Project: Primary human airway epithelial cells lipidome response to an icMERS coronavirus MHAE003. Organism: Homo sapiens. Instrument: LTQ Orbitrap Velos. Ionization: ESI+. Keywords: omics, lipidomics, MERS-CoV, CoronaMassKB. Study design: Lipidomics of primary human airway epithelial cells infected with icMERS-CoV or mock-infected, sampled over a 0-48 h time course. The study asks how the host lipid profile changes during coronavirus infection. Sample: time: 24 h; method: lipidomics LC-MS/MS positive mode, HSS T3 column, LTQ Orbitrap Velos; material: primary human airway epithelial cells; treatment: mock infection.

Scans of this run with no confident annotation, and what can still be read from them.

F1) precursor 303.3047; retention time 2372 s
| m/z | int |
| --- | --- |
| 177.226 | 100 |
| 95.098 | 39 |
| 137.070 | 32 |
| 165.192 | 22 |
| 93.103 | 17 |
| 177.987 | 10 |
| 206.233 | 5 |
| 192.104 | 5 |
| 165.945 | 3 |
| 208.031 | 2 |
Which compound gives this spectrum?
The ion is C22H39+. This scan alone may not settle the call. Some main peaks are unassigned, so the spectrum may be mixed.

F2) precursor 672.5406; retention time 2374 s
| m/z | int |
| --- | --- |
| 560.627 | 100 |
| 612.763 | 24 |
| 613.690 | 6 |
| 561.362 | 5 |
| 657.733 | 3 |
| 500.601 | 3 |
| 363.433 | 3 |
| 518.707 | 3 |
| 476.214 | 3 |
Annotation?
Reads as inorganic or metal-containing ion.

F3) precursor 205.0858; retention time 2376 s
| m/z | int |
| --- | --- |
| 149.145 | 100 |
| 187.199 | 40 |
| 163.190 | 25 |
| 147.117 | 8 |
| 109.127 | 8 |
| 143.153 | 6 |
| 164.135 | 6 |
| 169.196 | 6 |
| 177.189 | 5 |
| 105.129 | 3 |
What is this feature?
The ion is C12H13O3+. This scan alone may not settle the call. Some main peaks are unassigned, so the spectrum may be mixed.

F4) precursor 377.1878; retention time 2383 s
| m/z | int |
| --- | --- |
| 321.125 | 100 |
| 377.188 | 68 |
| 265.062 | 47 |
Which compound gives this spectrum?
Best ion formula, uncertain: C21H30O4P+.
Fragment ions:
  m/z 265.062 C13H14O4P+
  m/z 321.125 C17H22O4P+ loss of C4H8
  m/z 377.188 C21H30O4P+ precursor
Chance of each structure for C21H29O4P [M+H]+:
  bis(4-tert-butylphenyl) methyl phosphate, COP(=O)(Oc1ccc(C(C)(C)C)cc1)Oc1ccc(C(C)(C)C)cc1, p=0.13
  bis(2-tert-butylphenyl) methyl phosphate, COP(=O)(Oc1ccccc1C(C)(C)C)Oc1ccccc1C(C)(C)C, p=0.04
  something else, p=0.83

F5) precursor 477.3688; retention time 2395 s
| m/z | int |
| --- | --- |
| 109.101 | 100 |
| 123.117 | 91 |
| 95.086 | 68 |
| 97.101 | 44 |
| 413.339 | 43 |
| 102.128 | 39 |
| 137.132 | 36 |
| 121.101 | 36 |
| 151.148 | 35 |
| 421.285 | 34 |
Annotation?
Tentative formulas, best first: C28H49N2O4+ (score 0.54, explains 84%). If right, neutral C28H48N2O4, [M+H]+. Assuming C28H49N2O4+: fragment formulas: 151.148 C11H19+, 137.132 C10H17+, 123.117 C9H15+, 121.101 C9H13+, 109.101 C8H13+, 102.128 C6H16N+, 97.101 C7H13+, 95.086 C7H11+.

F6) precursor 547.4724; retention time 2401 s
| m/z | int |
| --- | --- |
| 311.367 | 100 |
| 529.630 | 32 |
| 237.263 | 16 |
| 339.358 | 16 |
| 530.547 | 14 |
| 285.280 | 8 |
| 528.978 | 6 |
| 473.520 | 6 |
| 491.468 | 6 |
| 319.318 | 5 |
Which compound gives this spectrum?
Best ion formula, uncertain: C35H63O4+.
Fragment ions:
  m/z 285.280 C18H37O2+
  m/z 311.367 C22H47+

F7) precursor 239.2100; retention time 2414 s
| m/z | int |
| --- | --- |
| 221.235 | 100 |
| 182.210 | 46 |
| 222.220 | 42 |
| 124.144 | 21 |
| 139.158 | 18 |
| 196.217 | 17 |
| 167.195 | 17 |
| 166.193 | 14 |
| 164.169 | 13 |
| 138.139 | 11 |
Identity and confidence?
The ion is C14H27N2O+. This scan alone may not settle the call. Some main peaks are unassigned, so the spectrum may be mixed.

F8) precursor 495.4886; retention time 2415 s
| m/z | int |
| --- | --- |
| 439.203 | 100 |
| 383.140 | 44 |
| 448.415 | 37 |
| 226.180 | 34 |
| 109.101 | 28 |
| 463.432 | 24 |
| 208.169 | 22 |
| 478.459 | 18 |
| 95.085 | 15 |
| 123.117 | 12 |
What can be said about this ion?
The ion is C31H63N2O2+. This scan alone may not settle the call.

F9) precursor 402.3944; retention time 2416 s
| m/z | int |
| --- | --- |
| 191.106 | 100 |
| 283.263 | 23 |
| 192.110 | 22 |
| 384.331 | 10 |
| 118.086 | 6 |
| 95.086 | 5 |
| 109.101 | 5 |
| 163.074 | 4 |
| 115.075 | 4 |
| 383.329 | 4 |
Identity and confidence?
Best ion formula, uncertain: C24H52NO3+. This scan alone may not settle the call.

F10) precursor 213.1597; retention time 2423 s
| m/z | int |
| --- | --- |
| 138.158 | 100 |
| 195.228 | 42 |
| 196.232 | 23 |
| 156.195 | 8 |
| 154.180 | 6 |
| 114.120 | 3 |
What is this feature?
Best ion formula, uncertain: C11H21N2O2+. This scan alone may not settle the call. Some main peaks are unassigned, so the spectrum may be mixed.

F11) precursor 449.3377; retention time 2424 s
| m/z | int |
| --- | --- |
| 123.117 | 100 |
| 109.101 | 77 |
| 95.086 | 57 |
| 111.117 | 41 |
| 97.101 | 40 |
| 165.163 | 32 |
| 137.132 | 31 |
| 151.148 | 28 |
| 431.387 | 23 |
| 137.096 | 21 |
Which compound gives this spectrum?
Tentative formulas, best first: C26H45N2O4+ (score 0.49, explains 84%); C24H50O5P+ (score 0.12, explains 88%); C31H45O2+ (score 0.11, explains 84%). Low-mass fragments fit 151.148 C11H19+, 137.132 C10H17+, 123.117 C9H15+, 111.117 C8H15+, 109.101 C8H13+, 97.101 C7H13+, 95.086 C7H11+.

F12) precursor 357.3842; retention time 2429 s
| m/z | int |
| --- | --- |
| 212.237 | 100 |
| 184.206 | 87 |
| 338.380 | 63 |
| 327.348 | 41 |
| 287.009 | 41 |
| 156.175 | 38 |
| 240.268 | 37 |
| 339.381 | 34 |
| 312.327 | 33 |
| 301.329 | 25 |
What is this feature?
Precursor loses C2H7N to 312.327. Low-mass fragments fit 156.175 C10H22N+.

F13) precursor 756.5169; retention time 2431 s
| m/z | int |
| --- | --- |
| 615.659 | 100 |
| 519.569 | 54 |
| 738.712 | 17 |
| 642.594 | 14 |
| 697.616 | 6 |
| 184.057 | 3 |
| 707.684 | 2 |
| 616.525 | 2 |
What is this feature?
The ion is C41H75NO9P+. This scan alone may not settle the call. Some main peaks are unassigned, so the spectrum may be mixed.

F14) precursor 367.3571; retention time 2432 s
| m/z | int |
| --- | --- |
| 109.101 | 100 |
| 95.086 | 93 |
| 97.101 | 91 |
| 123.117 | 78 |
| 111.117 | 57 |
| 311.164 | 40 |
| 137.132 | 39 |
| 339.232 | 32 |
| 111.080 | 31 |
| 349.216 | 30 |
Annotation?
Likely formula C24H46O2 ([M+H]+, ion C24H47O2+).
Fragment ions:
  m/z 95.086 C7H11+
  m/z 97.101 C7H13+
  m/z 109.101 C8H13+
  m/z 111.080 C7H11O+
  m/z 111.117 C8H15+
  m/z 123.117 C9H15+
  m/z 137.132 C10H17+

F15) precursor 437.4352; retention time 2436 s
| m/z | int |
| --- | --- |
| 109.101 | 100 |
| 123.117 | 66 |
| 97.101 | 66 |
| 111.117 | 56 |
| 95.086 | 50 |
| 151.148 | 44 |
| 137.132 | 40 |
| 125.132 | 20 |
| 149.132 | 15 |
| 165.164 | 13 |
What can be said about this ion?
Likely formula C29H56O2 ([M+H]+, ion C29H57O2+).
Fragment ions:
  m/z 95.086 C7H11+
  m/z 97.101 C7H13+
  m/z 109.101 C8H13+
  m/z 111.117 C8H15+
  m/z 123.117 C9H15+
  m/z 125.132 C9H17+
  m/z 137.132 C10H17+
  m/z 149.132 C11H17+
  m/z 151.148 C11H19+
  m/z 165.164 C12H21+

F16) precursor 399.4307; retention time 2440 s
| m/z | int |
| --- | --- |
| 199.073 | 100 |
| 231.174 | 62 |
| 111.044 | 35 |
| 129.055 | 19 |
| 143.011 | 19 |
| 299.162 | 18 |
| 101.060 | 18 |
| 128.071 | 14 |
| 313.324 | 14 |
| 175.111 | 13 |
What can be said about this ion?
Low-mass fragments fit 128.071 C6H10NO2+.

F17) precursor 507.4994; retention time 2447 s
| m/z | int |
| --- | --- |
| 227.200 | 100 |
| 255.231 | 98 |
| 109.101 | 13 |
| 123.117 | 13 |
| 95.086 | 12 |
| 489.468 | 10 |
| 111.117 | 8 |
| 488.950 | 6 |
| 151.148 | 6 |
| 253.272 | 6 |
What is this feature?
Tentative formulas, best first: C31H63N4O+ (score 0.18, explains 74%). Low-mass fragments fit 151.148 C11H19+, 123.117 C9H15+, 111.117 C8H15+, 109.101 C8H13+, 95.086 C7H11+.

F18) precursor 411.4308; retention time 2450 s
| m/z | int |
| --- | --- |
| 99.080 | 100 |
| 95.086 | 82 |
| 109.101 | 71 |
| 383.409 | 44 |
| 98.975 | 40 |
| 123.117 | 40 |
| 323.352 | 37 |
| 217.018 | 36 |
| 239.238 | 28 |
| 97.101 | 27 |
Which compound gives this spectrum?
Tentative formulas, best first: C26H55N2O+ (score 0.11, explains 51%). Low-mass fragments fit 123.117 C9H15+, 109.101 C8H13+, 97.101 C7H13+, 95.086 C7H11+.

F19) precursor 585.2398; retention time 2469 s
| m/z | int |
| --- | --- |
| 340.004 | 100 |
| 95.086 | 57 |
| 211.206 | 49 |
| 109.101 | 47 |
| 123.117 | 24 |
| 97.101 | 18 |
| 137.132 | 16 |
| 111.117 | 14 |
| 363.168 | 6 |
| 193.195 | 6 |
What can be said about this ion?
Low-mass fragments fit 137.132 C10H17+, 123.117 C9H15+, 111.117 C8H15+, 109.101 C8H13+, 97.101 C7H13+, 95.086 C7H11+.

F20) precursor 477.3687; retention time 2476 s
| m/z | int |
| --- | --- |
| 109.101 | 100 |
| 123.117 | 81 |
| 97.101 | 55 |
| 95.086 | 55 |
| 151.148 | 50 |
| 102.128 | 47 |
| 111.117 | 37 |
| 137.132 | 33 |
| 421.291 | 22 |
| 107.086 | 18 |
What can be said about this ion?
Tentative formulas, best first: C28H49N2O4+ (score 0.44, explains 81%). Low-mass fragments fit 151.148 C11H19+, 137.132 C10H17+, 123.117 C9H15+, 111.117 C8H15+, 109.101 C8H13+, 107.086 C8H11+, 102.128 C6H16N+, 97.101 C7H13+, 95.086 C7H11+.

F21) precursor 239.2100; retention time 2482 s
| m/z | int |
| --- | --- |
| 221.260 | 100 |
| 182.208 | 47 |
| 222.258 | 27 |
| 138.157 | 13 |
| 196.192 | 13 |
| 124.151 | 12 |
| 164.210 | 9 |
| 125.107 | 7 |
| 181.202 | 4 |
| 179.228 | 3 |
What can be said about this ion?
The ion is C14H27N2O+. This scan alone may not settle the call. Some main peaks are unassigned, so the spectrum may be mixed.

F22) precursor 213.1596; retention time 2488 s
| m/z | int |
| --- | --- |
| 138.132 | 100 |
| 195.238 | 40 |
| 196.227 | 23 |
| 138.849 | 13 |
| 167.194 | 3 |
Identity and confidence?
Best ion formula, uncertain: C11H21N2O2+. Some main peaks are unassigned, so the spectrum may be mixed.

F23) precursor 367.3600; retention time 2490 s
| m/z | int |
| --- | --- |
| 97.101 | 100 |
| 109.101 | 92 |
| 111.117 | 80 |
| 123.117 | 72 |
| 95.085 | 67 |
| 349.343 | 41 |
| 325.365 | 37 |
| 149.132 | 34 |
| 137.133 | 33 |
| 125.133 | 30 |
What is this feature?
Low-mass fragments fit 137.133 C10H17+, 125.133 C9H17+, 123.117 C9H15+, 111.117 C8H15+, 109.101 C8H13+, 97.101 C7H13+, 95.085 C7H11+.

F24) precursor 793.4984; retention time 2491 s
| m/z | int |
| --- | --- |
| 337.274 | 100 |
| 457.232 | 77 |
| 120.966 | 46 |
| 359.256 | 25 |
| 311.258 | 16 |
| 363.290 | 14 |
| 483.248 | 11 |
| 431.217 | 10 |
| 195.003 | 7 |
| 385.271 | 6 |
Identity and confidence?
Best ion formula, uncertain: C42H75NaO10P+.
Fragment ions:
  m/z 195.003 C3H9NaO6P+

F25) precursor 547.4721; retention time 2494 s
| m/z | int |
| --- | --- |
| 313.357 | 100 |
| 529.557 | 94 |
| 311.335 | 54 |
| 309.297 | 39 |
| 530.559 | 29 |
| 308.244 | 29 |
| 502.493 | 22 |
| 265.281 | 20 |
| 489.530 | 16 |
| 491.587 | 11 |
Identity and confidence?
The ion is C35H63O4+. This scan alone may not settle the call. Some main peaks are unassigned, so the spectrum may be mixed.

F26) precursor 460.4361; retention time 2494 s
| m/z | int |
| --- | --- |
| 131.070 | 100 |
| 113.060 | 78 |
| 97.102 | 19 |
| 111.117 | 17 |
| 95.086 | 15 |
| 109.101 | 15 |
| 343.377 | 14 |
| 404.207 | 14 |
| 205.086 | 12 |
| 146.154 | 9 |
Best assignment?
Tentative formulas, best first: C27H58NO4+ (score 0.43, explains 80%). Low-mass fragments fit 146.154 C8H20NO+, 111.117 C8H15+, 109.101 C8H13+, 97.102 C7H13+, 95.086 C7H11+.

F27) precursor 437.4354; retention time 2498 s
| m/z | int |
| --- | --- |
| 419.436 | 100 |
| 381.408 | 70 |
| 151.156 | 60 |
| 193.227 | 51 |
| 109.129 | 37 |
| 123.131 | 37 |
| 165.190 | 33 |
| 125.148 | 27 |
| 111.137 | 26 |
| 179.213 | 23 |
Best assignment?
The ion is C29H57O2+. This scan alone may not settle the call. Some main peaks are unassigned, so the spectrum may be mixed.

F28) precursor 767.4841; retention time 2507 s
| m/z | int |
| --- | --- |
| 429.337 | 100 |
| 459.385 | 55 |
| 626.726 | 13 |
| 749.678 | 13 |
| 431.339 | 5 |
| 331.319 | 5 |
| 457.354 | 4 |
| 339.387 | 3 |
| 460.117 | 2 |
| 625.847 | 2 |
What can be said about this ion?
Likely formula C40H73O10P ([M+Na]+, ion C40H73NaO10P+). This scan alone may not settle the call.
Fragment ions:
  m/z 331.319 C20H43O3+
  m/z 459.385 C30H51O3+

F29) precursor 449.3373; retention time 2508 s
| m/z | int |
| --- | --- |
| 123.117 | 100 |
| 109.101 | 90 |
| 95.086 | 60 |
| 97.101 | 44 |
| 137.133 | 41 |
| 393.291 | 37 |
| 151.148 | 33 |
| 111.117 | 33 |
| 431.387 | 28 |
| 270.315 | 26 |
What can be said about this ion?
Tentative formulas, best first: C26H45N2O4+ (score 0.55, explains 92%). If right, neutral C26H44N2O4, [M+H]+. Assuming C26H45N2O4+: peaks explained: 270.315 C18H40N+, 151.148 C11H19+, 137.133 C10H17+, 123.117 C9H15+, 111.117 C8H15+, 109.101 C8H13+, 97.101 C7H13+, 95.086 C7H11+.

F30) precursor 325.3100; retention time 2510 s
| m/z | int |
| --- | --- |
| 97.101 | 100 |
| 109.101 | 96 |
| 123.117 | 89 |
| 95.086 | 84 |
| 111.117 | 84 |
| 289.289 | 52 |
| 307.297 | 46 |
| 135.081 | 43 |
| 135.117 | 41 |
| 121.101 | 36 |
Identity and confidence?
Likely formula C21H40O2 ([M+H]+, ion C21H41O2+).
Fragment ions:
  m/z 95.086 C7H11+
  m/z 97.101 C7H13+
  m/z 109.101 C8H13+
  m/z 111.117 C8H15+
  m/z 121.101 C9H13+
  m/z 123.117 C9H15+
  m/z 135.117 C10H15+
  m/z 289.289 C21H37+ loss of 2 H2O

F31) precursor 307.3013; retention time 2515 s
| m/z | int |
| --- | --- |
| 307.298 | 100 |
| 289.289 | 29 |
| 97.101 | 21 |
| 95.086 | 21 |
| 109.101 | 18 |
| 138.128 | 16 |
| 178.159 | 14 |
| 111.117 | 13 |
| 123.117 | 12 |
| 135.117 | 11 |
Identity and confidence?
The ion is C21H39O+.
Fragment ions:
  m/z 95.086 C7H11+
  m/z 97.101 C7H13+
  m/z 109.101 C8H13+
  m/z 111.117 C8H15+
  m/z 123.117 C9H15+
  m/z 135.117 C10H15+
  m/z 289.289 C21H37+ loss of H2O
  m/z 307.298 C21H39O+ precursor

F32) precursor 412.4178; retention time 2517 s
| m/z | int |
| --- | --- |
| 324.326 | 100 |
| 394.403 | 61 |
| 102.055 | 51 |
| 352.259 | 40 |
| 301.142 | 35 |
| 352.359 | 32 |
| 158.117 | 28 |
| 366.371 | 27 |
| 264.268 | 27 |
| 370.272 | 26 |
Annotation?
Low-mass fragments fit 102.055 C4H8NO2+.

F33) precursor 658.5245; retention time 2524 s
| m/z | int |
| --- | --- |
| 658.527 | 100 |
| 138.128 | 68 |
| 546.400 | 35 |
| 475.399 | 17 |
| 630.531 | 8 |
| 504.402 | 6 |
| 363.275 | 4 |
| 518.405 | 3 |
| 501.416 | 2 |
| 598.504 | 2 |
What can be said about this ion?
Reads as inorganic or metal-containing ion. This scan alone may not settle the call.

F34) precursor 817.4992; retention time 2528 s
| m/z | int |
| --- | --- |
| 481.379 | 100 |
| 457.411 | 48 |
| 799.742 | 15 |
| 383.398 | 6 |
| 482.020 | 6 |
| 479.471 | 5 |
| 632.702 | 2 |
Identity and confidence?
Best ion formula, uncertain: C44H75NaO10P+.
